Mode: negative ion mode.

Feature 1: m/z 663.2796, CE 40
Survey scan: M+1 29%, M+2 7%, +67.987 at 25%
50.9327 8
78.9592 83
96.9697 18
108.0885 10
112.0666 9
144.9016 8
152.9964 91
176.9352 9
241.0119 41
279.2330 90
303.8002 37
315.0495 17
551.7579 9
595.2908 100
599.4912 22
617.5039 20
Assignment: Ion formula probably C28H49NaO14P-. Another ion of the same compound would help confirm this. RT 573 s.
Peaks: 595.2908 C27H48O12P- | 279.2330 C18H31O2- | 96.9697 H2O4P- | 78.9592 O3P-

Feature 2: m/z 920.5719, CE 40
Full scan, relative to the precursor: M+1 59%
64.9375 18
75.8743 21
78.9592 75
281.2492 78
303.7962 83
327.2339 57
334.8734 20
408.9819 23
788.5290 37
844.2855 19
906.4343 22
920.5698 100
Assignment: Ion formula probably C50H83NO12P-. RT 613 s.

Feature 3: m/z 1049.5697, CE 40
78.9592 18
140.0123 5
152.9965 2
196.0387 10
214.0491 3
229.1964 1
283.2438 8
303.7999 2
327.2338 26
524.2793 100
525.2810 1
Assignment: Ion formula probably C54H87N2O14P2-. Some main peaks are unassigned, so the spectrum may be mixed. RT 586 s.

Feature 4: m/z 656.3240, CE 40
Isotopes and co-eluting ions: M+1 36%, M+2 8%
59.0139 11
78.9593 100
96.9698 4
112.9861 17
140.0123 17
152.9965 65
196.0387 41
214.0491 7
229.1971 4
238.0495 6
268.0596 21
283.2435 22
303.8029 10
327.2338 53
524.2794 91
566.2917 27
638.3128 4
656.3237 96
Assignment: Ion formula probably C32H51NO11P-. RT 582 s.
Peaks: 656.3237 C32H51NO11P- (precursor) | 638.3128 C32H49NO10P- | 566.2917 C29H45NO8P- | 524.2794 C27H43NO7P- | 327.2338 C22H31O2- | 283.2435 C21H31- | 268.0596 C8H15NO7P- | 238.0495 C7H13NO6P- | 229.1971 C17H25- | 214.0491 C5H13NO6P- | 196.0387 C5H11NO5P- | 152.9965 C3H6O5P- | 140.0123 C2H7NO4P- | 96.9698 H2O4P- | 78.9593 O3P- | 59.0139 C2H3O2-

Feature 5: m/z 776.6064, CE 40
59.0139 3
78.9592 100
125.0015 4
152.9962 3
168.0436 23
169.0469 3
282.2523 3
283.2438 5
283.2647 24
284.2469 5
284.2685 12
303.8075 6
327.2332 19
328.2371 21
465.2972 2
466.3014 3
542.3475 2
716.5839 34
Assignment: [M+HCOO]- of SM 36:1;O2, C41H83N2O6P. The selected precursor is its M+1 isotope peak. The spectrum may be mixed. RT 604 s.

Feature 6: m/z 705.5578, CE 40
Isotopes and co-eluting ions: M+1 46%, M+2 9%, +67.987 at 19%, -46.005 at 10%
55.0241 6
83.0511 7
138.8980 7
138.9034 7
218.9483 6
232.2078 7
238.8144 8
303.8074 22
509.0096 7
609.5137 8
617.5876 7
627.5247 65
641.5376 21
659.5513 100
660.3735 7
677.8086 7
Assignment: Mass differences fit CH2O2 to 659.5513, CH2O2 + H2O to 641.5376. Tentative formulas, best first: C38H78N2O7P- 0.24. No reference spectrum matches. RT 579 s.

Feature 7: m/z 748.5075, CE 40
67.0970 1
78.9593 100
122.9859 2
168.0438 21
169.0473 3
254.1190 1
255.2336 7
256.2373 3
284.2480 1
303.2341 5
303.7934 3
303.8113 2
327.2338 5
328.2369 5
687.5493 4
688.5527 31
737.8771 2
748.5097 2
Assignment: Likely formula C43H73O8P ([M-H]-, ion C43H72O8P-). The selected precursor is its M+1 isotope peak. The spectrum may be mixed. RT 571 s.

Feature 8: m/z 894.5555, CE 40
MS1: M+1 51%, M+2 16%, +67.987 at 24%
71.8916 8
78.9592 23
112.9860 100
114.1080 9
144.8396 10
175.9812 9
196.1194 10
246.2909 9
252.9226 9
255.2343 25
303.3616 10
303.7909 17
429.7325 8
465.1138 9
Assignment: Ion formula probably C48H81NO12P-. Some main peaks are unassigned, so the spectrum may be mixed. RT 578 s.

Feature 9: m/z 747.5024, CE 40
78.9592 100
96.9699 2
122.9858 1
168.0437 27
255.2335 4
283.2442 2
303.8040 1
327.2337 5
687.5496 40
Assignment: Likely formula C43H73O8P ([M-H]-, ion C43H72O8P-). The spectrum may be mixed. RT 577 s.
Structure candidates for C43H73O8P [M-H]-, most likely first: 22% CCC=CCC=CCC=CCC=CCC=CCC=CCCC(=O)OC(COC(=O)CCCCCCCCCCCCCCC)COP(=O)(O)OCC | 7% CCC=CCC=CCC=CCC=CCC=CCCCC(=O)OC(COC(=O)CCCCCCCC=CCCCCCCCC)COP(=O)(O)OCC | 6% CCC=CCC=CCC=CCC=CCC=CCC=CCCC(=O)OC(COC(=O)CCCCCCCCCCCCCCCC)COP(=O)(O)OC | 3% CCC=CCC=CCC=CCC=CCC=CCC=CCCC(=O)OCC(COP(=O)(O)OCC)OC(=O)CCCCCCCCCCCCCCC (in silico) | 62% other
Peaks: 327.2337 C22H31O2- | 168.0437 C8H8O4-• | 78.9592 O3P-

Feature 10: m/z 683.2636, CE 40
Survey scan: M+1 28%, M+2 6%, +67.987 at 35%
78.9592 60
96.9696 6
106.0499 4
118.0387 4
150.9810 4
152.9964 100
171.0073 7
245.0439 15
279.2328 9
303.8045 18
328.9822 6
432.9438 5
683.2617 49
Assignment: Tentative formulas, best first: C31H44N2O13P- 0.09. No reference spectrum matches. RT 553 s.

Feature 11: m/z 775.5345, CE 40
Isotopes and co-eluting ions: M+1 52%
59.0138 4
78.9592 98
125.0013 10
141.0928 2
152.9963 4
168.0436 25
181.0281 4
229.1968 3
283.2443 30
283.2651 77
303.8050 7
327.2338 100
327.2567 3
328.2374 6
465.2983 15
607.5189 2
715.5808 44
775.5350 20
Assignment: [M-H]- of C45H77O8P; a weak lead is CCC=CCC=CCC=CCC=CCC=CCCCC(=O)OC(COC(=O)CCCCCCCCCC=CCCCCCCCC)COP(=O)(O)OCC or something close to it. RT 596 s.
Structure candidates for C45H77O8P [M-H]-, most likely first: 30% CCC=CCC=CCC=CCC=CCC=CCC=CCCC(=O)OC(COC(=O)CCCCCCCCCCCCCCCCC)COP(=O)(O)OCC | 7% CCC=CCC=CCC=CCC=CCC=CCCCC(=O)OC(COC(=O)CCCCCCCCCC=CCCCCCCCC)COP(=O)(O)OCC | 5% CCC=CCC=CCC=CCC=CCC=CCC=CCCC(=O)OCC(COP(=O)(O)OCC)OC(=O)CCCCCCCCCCCCCCCCC (in silico) | 58% other
Peaks: 775.5350 C45H76O8P- (precursor) | 465.2983 C23H46O7P- | 327.2338 C22H31O2- | 283.2651 C18H35O2- | 283.2443 C21H31- | 168.0436 C8H8O4-• | 125.0013 C2H6O4P- | 78.9592 O3P-

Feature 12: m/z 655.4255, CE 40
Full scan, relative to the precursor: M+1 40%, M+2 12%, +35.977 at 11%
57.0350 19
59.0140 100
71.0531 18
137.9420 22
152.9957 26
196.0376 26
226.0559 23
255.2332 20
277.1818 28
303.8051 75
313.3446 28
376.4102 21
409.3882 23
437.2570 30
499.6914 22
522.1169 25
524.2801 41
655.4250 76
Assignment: Formula: undetermined. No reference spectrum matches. RT 595 s.

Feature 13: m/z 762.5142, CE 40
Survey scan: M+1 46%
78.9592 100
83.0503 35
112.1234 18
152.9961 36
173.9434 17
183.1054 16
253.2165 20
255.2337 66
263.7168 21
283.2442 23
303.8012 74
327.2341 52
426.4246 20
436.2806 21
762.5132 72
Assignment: Likely the lipid PE 38:6 (C43H74NO8P, [M-H]-). RT 595 s.
Peaks: 762.5132 C43H73NO8P- (precursor) | 327.2341 C22H31O2- | 283.2442 C21H31- | 255.2337 C16H31O2- | 183.1054 C13H13N-• | 152.9961 C3H6O5P- | 83.0503 C5H7O- | 78.9592 O3P-

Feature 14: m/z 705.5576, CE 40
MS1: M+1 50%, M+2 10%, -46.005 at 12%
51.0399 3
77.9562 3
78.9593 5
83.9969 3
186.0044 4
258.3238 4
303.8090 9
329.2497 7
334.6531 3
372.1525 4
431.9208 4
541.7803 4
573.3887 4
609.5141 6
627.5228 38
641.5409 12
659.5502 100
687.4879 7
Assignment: Mass differences fit CH2O2 to 659.5502. Tentative formulas, best first: C38H78N2O7P- 0.25. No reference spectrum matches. RT 612 s.

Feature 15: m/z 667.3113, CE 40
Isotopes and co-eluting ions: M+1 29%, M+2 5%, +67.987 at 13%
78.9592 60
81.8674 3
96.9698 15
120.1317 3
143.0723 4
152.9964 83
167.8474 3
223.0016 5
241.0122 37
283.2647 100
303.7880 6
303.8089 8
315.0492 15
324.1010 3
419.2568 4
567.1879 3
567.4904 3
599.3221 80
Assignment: Tentative formulas, best first: C30H52O14P- 0.48. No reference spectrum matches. RT 607 s.

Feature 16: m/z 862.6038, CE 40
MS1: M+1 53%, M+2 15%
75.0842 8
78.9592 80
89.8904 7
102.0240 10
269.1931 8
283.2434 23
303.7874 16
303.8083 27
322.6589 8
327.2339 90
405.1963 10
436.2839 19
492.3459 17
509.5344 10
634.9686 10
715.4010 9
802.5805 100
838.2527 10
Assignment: Likely formula C48H84NO7P ([M+HCOO]-, ion C49H85NO9P-). Likely class: Glycerophospholipids. RT 611 s.
Peaks: 802.5805 C47H81NO7P- | 492.3459 C25H51NO6P- | 436.2839 C21H43NO6P- | 327.2339 C22H31O2- | 283.2434 C21H31- | 78.9592 O3P-

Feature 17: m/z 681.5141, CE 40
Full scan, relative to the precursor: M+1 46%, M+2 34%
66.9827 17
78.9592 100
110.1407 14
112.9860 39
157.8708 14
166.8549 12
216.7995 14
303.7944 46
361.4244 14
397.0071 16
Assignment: Reads as inorganic or metal-containing ion. RT 592 s.

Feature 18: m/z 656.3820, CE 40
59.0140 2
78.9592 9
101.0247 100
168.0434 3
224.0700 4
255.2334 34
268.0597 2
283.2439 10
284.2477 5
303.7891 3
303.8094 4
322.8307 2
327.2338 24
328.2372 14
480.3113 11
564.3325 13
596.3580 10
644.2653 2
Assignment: A weak lead: PC 21:0;O2, C29H58NO10P, [M+HCOO]-. The spectrum may be mixed. RT 600 s.
Peaks: 596.3580 C28H55NO10P- | 564.3325 C27H51NO9P- | 480.3113 C23H47NO7P- | 327.2338 C22H31O2- | 283.2439 C21H31- | 255.2334 C16H31O2- | 101.0247 C4H5O3- | 78.9592 O3P-

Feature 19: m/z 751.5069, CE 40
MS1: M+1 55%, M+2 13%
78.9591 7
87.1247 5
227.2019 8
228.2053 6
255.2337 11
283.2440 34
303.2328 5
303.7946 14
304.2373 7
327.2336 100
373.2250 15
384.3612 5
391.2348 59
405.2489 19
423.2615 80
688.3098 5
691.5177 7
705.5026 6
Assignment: Tentative formulas, best first: C41H72N2O8P- 0.54. If C41H72N2O8P-: fragment formulas: 327.2336 C22H31O2-, 303.2328 C20H31O2-, 283.2440 C21H31-, 255.2337 C16H31O2-, 227.2019 C14H27O2-, 78.9591 O3P-. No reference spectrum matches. RT 598 s.

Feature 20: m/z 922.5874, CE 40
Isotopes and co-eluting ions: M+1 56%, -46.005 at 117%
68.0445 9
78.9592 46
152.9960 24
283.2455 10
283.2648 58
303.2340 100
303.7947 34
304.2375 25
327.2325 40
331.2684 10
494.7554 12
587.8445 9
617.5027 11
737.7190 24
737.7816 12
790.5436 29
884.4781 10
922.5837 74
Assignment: Ion formula probably C50H85NO12P-. RT 602 s.
Peaks: 922.5837 C50H85NO12P- (precursor) | 790.5436 C45H77NO8P- | 617.5027 C35H69O8- | 303.2340 C20H31O2- | 283.2648 C18H35O2- | 152.9960 C3H6O5P- | 78.9592 O3P-

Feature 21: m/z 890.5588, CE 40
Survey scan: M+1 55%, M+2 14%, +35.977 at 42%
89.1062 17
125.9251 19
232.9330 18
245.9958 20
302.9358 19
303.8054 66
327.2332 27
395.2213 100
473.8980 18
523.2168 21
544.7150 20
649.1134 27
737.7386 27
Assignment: Ion formula probably C47H82NNaO11P-. Another ion of the same compound would help confirm this. Some main peaks are unassigned, so the spectrum may be mixed. RT 600 s.

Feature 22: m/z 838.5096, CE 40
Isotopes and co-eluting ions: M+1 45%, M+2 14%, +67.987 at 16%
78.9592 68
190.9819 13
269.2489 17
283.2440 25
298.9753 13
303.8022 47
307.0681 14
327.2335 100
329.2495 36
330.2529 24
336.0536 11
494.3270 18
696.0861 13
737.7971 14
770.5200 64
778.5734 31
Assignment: Likely the lipid PE O-40:9 (C45H74NO7P, [M-H+HCOONa]-). Another ion of the same compound would help confirm this. RT 613 s.
Peaks: 329.2495 C22H33O2- | 327.2335 C22H31O2- | 283.2440 C21H31- | 269.2489 C17H33O2- | 78.9592 O3P-

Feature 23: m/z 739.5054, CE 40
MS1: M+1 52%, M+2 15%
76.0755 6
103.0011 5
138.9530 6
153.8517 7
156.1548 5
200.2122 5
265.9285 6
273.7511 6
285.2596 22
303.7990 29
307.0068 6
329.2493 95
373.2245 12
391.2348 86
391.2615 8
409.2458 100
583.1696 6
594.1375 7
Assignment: Tentative formulas, best first: C42H67N4O7- 0.09. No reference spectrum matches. RT 613 s.

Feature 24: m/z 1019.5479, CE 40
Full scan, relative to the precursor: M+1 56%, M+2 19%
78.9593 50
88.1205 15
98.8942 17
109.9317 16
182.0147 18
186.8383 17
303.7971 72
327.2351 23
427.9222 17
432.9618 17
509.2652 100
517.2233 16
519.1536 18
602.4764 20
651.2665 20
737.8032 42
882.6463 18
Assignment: Ion formula probably C54H85O14P2-. Another ion of the same compound would help confirm this. RT 585 s.

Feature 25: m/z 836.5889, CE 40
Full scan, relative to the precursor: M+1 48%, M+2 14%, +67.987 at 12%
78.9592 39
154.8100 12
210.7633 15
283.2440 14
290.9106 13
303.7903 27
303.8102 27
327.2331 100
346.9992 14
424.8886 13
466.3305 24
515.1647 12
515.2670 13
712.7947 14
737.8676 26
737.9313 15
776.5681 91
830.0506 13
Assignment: Ion formula C47H83NO9P-; adduct and structure open. This scan alone may not settle the call. RT 567 s.

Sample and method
Species: Homo sapiens
Acquired on: Thermo Q Exactive HF-X Orbitrap
Preparation in this study: Cells extracted with methanol:acetonitrile:water (2:2:1), dried, reconstituted in 50% methanol; UPLC BEH C18, positive and negative ESI, Q Exactive HF-X, full scan 70-1050 m/z with data-dependent MS/MS.
Method: reversed phase C18, negative mode
Material: monocytes (cultured cells)
Treatment: untreated control
Run details: chromatography: Reversed phase; ACQUITY UPLC BEH C18 (100 x 2.1mm,1.7um); sample source: Cultured cells
Project: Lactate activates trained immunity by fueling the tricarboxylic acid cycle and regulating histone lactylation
